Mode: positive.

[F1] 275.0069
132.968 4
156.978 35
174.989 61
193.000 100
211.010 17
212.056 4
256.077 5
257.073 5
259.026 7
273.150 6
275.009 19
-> Reads as metal adduct ion. This scan alone may not settle the call. Estimated probability 0.71. RT = 23 s

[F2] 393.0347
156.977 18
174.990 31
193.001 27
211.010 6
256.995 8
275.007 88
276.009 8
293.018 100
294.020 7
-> Reads as metal adduct ion. Estimated probability 0.52. RT = 22 s

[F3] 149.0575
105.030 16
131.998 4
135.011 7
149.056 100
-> Tentative composition C7H10NaO2+. This scan alone may not settle the call. Estimated probability 0.82. RT = 61 s.
Peak formulas, by exact mass: 149.056 = C7H10NaO2+ (precursor); 105.030 = C5H6NaO+ (loss of C2H4O)

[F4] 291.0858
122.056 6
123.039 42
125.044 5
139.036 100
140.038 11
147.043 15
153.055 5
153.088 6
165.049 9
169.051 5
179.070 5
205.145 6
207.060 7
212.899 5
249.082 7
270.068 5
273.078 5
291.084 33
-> Composition C15H15O6+; not identified further. This scan alone may not settle the call. Much of the strong signal is not assigned to this ion. RT = 127 s

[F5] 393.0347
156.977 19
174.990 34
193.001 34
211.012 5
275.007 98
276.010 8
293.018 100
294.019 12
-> Reads as metal adduct ion. Estimated probability 0.52. RT = 21 s

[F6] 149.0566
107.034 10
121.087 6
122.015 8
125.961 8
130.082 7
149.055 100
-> Tentative composition C7H10NaO2+. This scan alone may not settle the call. RT = 42 s

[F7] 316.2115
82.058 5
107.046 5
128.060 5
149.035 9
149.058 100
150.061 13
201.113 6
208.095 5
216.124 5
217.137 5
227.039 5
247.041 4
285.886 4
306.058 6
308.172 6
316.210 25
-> Composition C16H30NO5+; not identified further. This scan alone may not settle the call. Estimated probability 0.95. RT = 128 s.
Peak formulas, by exact mass: 316.210 = C16H30NO5+ (precursor); 216.124 = C10H18NO4+ (loss of C6H12O); 201.113 = C10H17O4+ (loss of C6H13NO); 149.058 = C9H9O2+ (loss of C7H21NO3)

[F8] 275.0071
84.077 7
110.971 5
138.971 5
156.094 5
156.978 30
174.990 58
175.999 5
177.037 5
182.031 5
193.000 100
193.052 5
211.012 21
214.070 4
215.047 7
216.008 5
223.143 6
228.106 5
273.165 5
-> Reads as metal adduct ion. This scan alone may not settle the call. Estimated probability 0.71. RT = 21 s

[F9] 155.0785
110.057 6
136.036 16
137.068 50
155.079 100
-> Tentative composition C5H12N2NaO2+. Estimated probability 0.59. RT = 19 s.
Peak formulas, by exact mass: 155.079 = C5H12N2NaO2+ (precursor); 137.068 = C5H10N2NaO+ (loss of H2O); 110.057 = C4H9NNaO+ (loss of CH3NO)

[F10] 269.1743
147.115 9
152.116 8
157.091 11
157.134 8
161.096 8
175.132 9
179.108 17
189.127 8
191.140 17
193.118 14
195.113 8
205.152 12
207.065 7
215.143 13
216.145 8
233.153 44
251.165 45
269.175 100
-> Tentative composition C15H25O4+. RT = 142 s

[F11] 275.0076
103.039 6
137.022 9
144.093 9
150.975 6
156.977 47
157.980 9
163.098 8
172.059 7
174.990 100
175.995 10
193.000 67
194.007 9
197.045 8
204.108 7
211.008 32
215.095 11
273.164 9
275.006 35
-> Reads as metal adduct ion. This scan alone may not settle the call. Estimated probability 0.71. RT = 24 s

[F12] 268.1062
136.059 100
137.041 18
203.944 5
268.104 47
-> [M+H]+ of C10H13N5O4, probably Adenosine, Nc1ncnc2c1ncn2C1OC(CO)C(O)C1O. This scan alone may not settle the call. Estimated probability 0.75. RT = 25 s.
Candidates for C10H13N5O4 [M+H]+, with the chance of each: 75% Adenosine, Nc1ncnc2c1ncn2C1OC(CO)C(O)C1O; 25% something else
Peak formulas, by exact mass: 268.104 = C10H14N5O4+ (precursor); 136.059 = C4H10NO4+ (loss of C6H4N4)

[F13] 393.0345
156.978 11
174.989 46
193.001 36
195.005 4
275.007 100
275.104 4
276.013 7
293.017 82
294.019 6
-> Reads as metal adduct ion. Estimated probability 0.52. RT = 24 s

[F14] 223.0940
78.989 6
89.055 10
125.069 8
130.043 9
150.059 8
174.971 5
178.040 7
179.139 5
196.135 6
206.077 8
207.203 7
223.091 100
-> Tentative composition C10H16NaO4+. This scan alone may not settle the call. RT = 127 s

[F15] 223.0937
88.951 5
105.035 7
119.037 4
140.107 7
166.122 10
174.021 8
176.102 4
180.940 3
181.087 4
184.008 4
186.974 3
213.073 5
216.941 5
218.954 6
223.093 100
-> Tentative composition C10H16NaO4+. This scan alone may not settle the call. RT = 125 s

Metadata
Organism: Homo sapiens
MS platform: maXis
Run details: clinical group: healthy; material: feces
Project: DrugMetabolism
